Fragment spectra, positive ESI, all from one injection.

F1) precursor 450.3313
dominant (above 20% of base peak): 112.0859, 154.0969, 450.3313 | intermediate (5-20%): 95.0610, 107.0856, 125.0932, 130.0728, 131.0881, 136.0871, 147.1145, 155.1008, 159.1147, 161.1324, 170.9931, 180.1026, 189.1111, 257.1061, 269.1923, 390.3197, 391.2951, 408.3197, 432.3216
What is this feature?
Losses from the precursor: H2O to 432.3216, C2H2O to 408.3197. Tentative formulas, best first: C25H44N3O4+ 0.80. Top candidate: [M+H]+ of C25H43N3O4. Assuming C25H44N3O4+: fragments: 432.3216 C25H42N3O3+, 408.3197 C23H42N3O3+, 391.2951 C23H39N2O3+, 189.1111 C9H17O4+, 180.1026 C10H14NO2+, 161.1324 C12H17+, 154.0969 C7H12N3O+, 136.0871 C7H10N3+, 112.0859 C5H10N3+, 107.0856 C8H11+, 95.0610 C5H7N2+. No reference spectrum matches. Elutes at 395 s.

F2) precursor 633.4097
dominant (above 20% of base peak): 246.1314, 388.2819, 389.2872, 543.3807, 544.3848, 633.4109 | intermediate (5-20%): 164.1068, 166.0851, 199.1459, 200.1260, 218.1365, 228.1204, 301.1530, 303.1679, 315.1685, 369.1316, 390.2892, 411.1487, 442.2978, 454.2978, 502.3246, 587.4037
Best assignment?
Losses from the precursor: CH2O2 to 587.4037. No confident formula. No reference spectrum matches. Elutes at 395 s.

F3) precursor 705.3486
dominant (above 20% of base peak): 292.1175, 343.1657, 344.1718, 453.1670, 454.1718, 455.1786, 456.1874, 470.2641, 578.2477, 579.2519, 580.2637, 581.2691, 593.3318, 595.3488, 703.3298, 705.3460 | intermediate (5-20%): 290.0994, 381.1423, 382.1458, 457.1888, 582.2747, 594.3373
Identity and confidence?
Tentative composition C38H49N4O9+. Another ion of the same compound would help confirm this. (p = 0.58). Elutes at 396 s.
Peaks: 292.1175 C15H18NO5+; 343.1657 C19H23N2O4+; 381.1423 C21H21N2O5+; 454.1718 C24H26N2O7+•; 456.1874 C24H28N2O7+•; 470.2641 C26H36N3O5+; 578.2477 C31H36N3O8+; 580.2637 C31H38N3O8+; 593.3318 C33H45N4O6+; 705.3460 C38H49N4O9+ (precursor)

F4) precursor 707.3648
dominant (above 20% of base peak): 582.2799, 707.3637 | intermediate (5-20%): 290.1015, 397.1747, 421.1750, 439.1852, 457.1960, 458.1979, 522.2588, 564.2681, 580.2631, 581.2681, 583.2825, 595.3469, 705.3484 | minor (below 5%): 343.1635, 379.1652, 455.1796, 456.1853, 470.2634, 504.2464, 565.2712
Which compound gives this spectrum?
Tentative formulas, best first: C38H51N4O9+ 0.13. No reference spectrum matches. Elutes at 399 s.

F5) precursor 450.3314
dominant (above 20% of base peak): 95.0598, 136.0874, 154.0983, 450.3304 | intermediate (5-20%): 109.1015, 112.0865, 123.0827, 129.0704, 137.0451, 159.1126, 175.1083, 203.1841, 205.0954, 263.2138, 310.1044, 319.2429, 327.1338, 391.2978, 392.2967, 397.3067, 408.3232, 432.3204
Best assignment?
Losses from the precursor: H2O to 432.3204. Tentative formulas, best first: C25H44N3O4+ 0.77. Top candidate: [M+H]+ of C25H43N3O4. Assuming C25H44N3O4+: fragments: 432.3204 C25H42N3O3+, 408.3232 C23H42N3O3+, 397.3067 C22H41N2O4+, 319.2429 C24H31+, 205.0954 C11H13N2O2+, 175.1083 C7H15N2O3+, 159.1126 C7H15N2O2+, 136.0874 C7H10N3+, 129.0704 C10H9+, 112.0865 C5H10N3+, 109.1015 C8H13+, 95.0598 C5H7N2+. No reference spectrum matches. Elutes at 402 s.

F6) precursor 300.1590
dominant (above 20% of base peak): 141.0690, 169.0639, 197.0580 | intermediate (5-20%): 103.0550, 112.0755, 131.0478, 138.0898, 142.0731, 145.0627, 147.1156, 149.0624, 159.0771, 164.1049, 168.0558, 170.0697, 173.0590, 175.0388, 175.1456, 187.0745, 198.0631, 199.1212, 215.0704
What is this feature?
[M+H]+ of C18H21NO3; best candidate, uncertain: O=C(C=CC=CC=Cc1ccc(O)c(O)c1)N1CCCCC1. (p = 0.65). Elutes at 411 s.
Peaks: 103.0550 C8H7+; 112.0755 C6H10NO+; 131.0478 C9H7O+; 141.0690 C11H9+; 147.1156 C11H15+; 169.0639 C12H9O+; 173.0590 C11H9O2+; 175.0388 C10H7O3+; 187.0745 C12H11O2+; 197.0580 C13H9O2+; 215.0704 C13H11O3+ (loss of C5H11N)
Possible structures for C18H21NO3 [M+H]+ (probability): 0.65 O=C(C=CC=CC=Cc1ccc(O)c(O)c1)N1CCCCC1; 0.35 other

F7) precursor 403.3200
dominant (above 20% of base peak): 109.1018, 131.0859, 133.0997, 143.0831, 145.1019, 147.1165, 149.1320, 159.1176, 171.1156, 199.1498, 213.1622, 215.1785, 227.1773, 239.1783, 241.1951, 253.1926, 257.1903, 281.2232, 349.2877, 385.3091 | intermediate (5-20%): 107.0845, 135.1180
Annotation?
The ion is C26H43O3+. Elutes at 413 s.

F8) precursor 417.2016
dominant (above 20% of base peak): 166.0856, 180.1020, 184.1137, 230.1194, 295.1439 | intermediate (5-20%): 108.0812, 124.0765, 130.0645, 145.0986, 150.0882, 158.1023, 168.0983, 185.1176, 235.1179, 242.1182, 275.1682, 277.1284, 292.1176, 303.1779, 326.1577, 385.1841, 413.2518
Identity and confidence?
Low-mass fragments fit 130.0645 C9H8N+, 108.0812 C7H10N+. Possible markers: 130.0645 (indole methylene). No confident formula. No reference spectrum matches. Elutes at 414 s.

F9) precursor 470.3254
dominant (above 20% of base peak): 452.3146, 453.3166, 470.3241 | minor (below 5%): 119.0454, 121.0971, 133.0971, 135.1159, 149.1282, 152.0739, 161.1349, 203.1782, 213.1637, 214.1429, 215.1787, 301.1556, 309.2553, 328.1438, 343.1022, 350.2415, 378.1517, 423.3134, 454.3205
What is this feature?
Tentative composition C29H44NO4+. (p = 0.56). Elutes at 417 s.
Peaks: 203.1782 C15H23+; 214.1429 C11H20NO3+; 309.2553 C23H33+; 452.3146 C29H42NO3+ (loss of H2O); 470.3241 C29H44NO4+ (precursor)

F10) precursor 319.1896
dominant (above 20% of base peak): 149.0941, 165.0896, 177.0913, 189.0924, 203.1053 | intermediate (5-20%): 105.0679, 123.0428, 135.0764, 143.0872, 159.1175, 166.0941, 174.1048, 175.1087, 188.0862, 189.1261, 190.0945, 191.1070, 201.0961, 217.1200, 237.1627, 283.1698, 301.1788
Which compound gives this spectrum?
Likely formula C19H26O4 ([M+H]+, ion C19H27O4+). (p = 0.72). Elutes at 419 s.
Peaks: 123.0428 C7H7O2+; 165.0896 C10H13O2+; 177.0913 C11H13O2+; 189.1261 C13H17O+; 191.1070 C12H15O2+; 203.1053 C13H15O2+; 237.1627 C18H21+ (loss of CH6O4); 283.1698 C19H23O2+ (loss of 2 H2O); 301.1788 C19H25O3+ (loss of H2O)
Possible structures for C19H26O4 [M+H]+ (probability): 0.05 CC(=CCC1=C(C)C(=O)C(C)=C(C)C1=O)CCCCCC(=O)O; 0.05 CC(=O)OCCCCC(C)=CCC1=C(C)C(=O)C(C)=C(C)C1=O; 0.03 COC(=O)C1(C)CCCC2(C)c3cc(OC)c(O)cc3CCC12; 0.87 other

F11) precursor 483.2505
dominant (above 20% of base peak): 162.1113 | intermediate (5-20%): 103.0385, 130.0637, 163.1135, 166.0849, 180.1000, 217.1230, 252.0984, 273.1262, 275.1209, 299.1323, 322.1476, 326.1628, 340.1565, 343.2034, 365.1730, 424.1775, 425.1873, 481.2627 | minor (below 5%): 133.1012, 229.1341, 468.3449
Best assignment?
Losses from the precursor: C3H9N to 424.1775. Low-mass fragments fit 103.0385 C4H7O3+. No confident formula. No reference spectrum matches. Elutes at 422 s.

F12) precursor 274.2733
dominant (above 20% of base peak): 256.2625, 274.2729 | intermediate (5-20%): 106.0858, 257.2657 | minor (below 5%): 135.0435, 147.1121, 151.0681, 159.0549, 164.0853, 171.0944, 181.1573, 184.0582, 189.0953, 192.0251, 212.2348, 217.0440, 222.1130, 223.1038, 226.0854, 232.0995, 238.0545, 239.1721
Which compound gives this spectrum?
Likely formula C16H35NO2 ([M+H]+, ion C16H36NO2+). (p = 0.76). Elutes at 423 s.
Peaks: 106.0858 C4H12NO2+; 256.2625 C16H34NO+ (loss of H2O); 274.2729 C16H36NO2+ (precursor)

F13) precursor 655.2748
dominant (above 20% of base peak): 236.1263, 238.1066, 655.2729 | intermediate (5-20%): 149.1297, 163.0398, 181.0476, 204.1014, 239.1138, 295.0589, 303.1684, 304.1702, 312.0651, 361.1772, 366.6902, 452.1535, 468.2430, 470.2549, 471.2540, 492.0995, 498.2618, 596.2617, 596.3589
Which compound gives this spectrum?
Tentative composition C34H40N4NaO8+. Another ion of the same compound would help confirm this. (p = 0.56). Elutes at 424 s.
Peaks: 163.0398 C10H6NNa+•; 204.1014 C12H14NO2+; 238.1066 C12H16NO4+; 304.1702 C21H22NO+; 452.1535 C22H25N2NaO7+•; 655.2729 C34H40N4NaO8+ (precursor)

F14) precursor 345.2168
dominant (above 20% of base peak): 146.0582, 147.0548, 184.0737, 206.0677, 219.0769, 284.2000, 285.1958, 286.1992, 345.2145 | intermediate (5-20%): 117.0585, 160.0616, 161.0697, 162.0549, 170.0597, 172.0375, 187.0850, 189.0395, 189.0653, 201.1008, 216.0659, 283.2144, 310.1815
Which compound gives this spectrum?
Likely formula C20H28N2O3 ([M+H]+, ion C20H29N2O3+). (p = 0.83). Elutes at 433 s.
Peaks: 147.0548 C8H7N2O+; 161.0697 C9H9N2O+; 162.0549 C9H8NO2+; 170.0597 C11H8NO+; 187.0850 C11H11N2O+; 189.0653 C10H9N2O2+; 201.1008 C12H13N2O+; 206.0677 C10H10N2O3+•; 216.0659 C12H10NO3+; 219.0769 C11H11N2O3+; 283.2144 C19H27N2+ (loss of CH2O3); 284.2000 C19H26NO+ (loss of CH3NO2); 285.1958 C18H25N2O+ (loss of C2H4O2); 345.2145 C20H29N2O3+ (precursor)

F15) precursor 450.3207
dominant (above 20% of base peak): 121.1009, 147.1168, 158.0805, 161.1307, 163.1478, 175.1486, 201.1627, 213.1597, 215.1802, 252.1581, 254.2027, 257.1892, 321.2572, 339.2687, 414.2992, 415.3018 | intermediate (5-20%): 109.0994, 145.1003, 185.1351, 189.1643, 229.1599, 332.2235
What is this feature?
Likely Glycoursodeoxycholic acid, CC(CCC(=O)NCC(=O)O)C1CCC2C3C(O)CC4CC(O)CCC4(C)C3CCC12C (C26H43NO5, [M+H]+). (p = 0.82). Elutes at 436 s.
Peaks: 121.1009 C9H13+; 145.1003 C11H13+; 147.1168 C11H15+; 158.0805 C7H12NO3+ from *C(C)CCC(=O)NCC(=O)O; 163.1478 C12H19+; 175.1486 C13H19+; 189.1643 C14H21+; 201.1627 C15H21+; 215.1802 C16H23+; 252.1581 C14H22NO3+; 254.2027 C19H26+•; 257.1892 C18H25O+; 321.2572 C24H33+; 339.2687 C24H35O+; 414.2992 C26H40NO3+ (loss of 2 H2O)
Possible structures for C26H43NO5 [M+H]+ (probability): 0.82 Glycoursodeoxycholic acid, CC(CCC(=O)NCC(=O)O)C1CCC2C3C(O)CC4CC(O)CCC4(C)C3CCC12C; 0.03 glycodeoxycholic acid, CC(CCC(=O)NCC(=O)O)C1CCC2C3CCC4CC(O)CCC4(C)C3CC(O)C12C; 0.15 other

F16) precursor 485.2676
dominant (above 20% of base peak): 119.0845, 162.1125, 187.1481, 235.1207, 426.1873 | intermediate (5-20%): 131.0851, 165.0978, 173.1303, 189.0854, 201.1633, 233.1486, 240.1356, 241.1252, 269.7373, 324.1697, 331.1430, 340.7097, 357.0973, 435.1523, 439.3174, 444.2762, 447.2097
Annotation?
Low-mass fragments fit 162.1125 C7H16NO3+, 131.0851 C10H11+, 119.0845 C9H11+. No confident formula. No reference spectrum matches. Elutes at 442 s.

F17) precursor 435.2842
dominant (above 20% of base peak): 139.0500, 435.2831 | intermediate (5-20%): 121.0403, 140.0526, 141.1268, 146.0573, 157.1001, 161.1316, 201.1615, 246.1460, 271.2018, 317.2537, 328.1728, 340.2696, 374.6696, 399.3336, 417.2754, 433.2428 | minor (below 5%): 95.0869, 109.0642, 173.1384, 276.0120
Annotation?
Tentative composition C24H39N2O5+. (p = 0.66). Elutes at 444 s.
Peaks: 109.0642 C7H9O+; 121.0403 C6H5N2O+; 139.0500 C6H7N2O2+; 141.1268 C9H17O+; 157.1001 C12H13+; 161.1316 C12H17+; 271.2018 C14H27N2O3+; 417.2754 C24H37N2O4+ (loss of H2O); 435.2831 C24H39N2O5+ (precursor)

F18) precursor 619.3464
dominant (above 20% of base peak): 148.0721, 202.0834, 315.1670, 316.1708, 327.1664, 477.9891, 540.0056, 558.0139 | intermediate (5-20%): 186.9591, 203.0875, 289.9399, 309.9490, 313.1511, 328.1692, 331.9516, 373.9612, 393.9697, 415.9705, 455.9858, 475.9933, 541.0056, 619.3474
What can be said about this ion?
[M+Na]+ of C33H48N4O6; best candidate, uncertain: Stercobilinogen, CCC1C(=O)NC(Cc2[nH]c(Cc3[nH]c(CC4NC(=O)C(C)C4CC)c(C)c3CCC(=O)O)c(CCC(=O)O)c2C)C1C. (p = 0.69). Elutes at 448 s.
Peaks: 202.0834 C10H13NNaO2+; 619.3474 C33H48N4NaO6+ (precursor)
Possible structures for C33H48N4O6 [M+Na]+ (probability): 0.69 Stercobilinogen, CCC1C(=O)NC(Cc2[nH]c(Cc3[nH]c(CC4NC(=O)C(C)C4CC)c(C)c3CCC(=O)O)c(CCC(=O)O)c2C)C1C; 0.31 other

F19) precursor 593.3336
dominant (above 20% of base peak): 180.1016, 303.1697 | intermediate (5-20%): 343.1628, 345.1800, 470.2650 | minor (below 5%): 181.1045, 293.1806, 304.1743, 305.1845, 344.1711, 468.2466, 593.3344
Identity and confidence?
[M+H]+ of C33H44N4O6; best candidate, uncertain: Urobilinogen, CCC1=C(C)C(Cc2[nH]c(Cc3[nH]c(CC4NC(=O)C(C)=C4CC)c(C)c3CCC(=O)O)c(CCC(=O)O)c2C)NC1=O. Class: Tetrapyrroles and derivatives. (p = 0.64). Elutes at 448 s.
Peaks: 180.1016 C10H14NO2+; 303.1697 C17H23N2O3+; 343.1628 C19H23N2O4+; 345.1800 C19H25N2O4+; 593.3344 C33H45N4O6+ (precursor)
Possible structures for C33H44N4O6 [M+H]+ (probability): 0.64 Urobilinogen, CCC1=C(C)C(Cc2[nH]c(Cc3[nH]c(CC4NC(=O)C(C)=C4CC)c(C)c3CCC(=O)O)c(CCC(=O)O)c2C)NC1=O; 0.06 CCC1=C(C)C(Cc2[nH]c(Cc3[nH]c(CC4NC(=O)C(CC)=C4C)c(C)c3CCC(=O)O)c(CCC(=O)O)c2C)NC1=O; 0.30 other

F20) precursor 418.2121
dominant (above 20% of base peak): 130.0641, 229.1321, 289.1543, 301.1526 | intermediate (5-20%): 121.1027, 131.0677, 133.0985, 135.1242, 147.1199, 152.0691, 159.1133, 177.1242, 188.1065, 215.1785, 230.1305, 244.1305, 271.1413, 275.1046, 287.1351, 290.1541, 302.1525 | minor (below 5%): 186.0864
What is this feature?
Likely formula C25H27N3O3 ([M+H]+, ion C25H28N3O3+). (p = 0.84). Elutes at 453 s.
Peaks: 130.0641 C9H8N+; 159.1133 C7H15N2O2+; 186.0864 C7H12N3O3+; 188.1065 C12H14NO+; 215.1785 C16H23+; 229.1321 C14H17N2O+; 289.1543 C16H21N2O3+; 290.1541 C20H20NO+; 301.1526 C17H21N2O3+; 302.1525 C21H20NO+

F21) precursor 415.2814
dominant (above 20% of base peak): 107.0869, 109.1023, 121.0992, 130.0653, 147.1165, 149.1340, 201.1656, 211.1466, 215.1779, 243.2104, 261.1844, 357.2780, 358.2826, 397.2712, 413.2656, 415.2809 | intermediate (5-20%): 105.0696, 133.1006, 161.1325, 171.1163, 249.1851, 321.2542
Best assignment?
[M+Na]+ of C24H40O4; probably Deoxycholic acid, CC(CCC(=O)O)C1CCC2C3CCC4CC(O)CCC4(C)C3CC(O)C12C or a near isomer. Class: Steroids and steroid derivatives. (p = 0.89). Elutes at 459 s.
Peaks: 105.0696 C8H9+; 133.1006 C10H13+; 147.1165 C11H15+; 161.1325 C12H17+; 171.1163 C13H15+; 243.2104 C18H27+; 249.1851 C16H25O2+; 261.1844 C17H25O2+; 357.2780 C24H37O2+ (loss of H3NaO2); 397.2712 C24H38NaO3+ (loss of H2O); 415.2809 C24H40NaO4+ (precursor)
Possible structures for C24H40O4 [M+Na]+ (probability): 0.20 Deoxycholic acid, CC(CCC(=O)O)C1CCC2C3CCC4CC(O)CCC4(C)C3CC(O)C12C; 0.10 11beta,12beta-Dihydroxy-5beta-cholan-24-oic Acid, CC(CCC(=O)O)C1CCC2C3CCC4CCCCC4(C)C3C(O)C(O)C12C; 0.09 CC(CCC(=O)O)C1CC(O)C2C3CCC4CC(O)CCC4(C)C3CCC12C; 0.08 Isodeoxycholic acid, CC(CCC(=O)O)C1CCC2C3C(O)CC4CCCCC4(C)C3CC(O)C12C; 0.07 Avideoxycholic acid, CC(CCC(=O)O)C1C(O)CC2C3CCC4CC(O)CCC4(C)C3CCC21C; 0.46 other

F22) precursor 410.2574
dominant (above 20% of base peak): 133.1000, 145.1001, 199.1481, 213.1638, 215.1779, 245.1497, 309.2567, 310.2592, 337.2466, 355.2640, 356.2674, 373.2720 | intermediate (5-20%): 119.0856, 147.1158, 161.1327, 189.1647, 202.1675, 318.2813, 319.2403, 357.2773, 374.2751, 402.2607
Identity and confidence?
Low-mass fragments fit 161.1327 C12H17+, 147.1158 C11H15+, 145.1001 C11H13+, 119.0856 C9H11+. No confident formula. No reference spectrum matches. Elutes at 472 s.

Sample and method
Organisms in the study include: Homo sapiens, Rattus norvegicus
MS platform: maXis
Preparation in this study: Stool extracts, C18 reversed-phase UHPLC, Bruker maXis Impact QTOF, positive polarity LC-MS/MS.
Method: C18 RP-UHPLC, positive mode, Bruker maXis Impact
Material: stool
Project: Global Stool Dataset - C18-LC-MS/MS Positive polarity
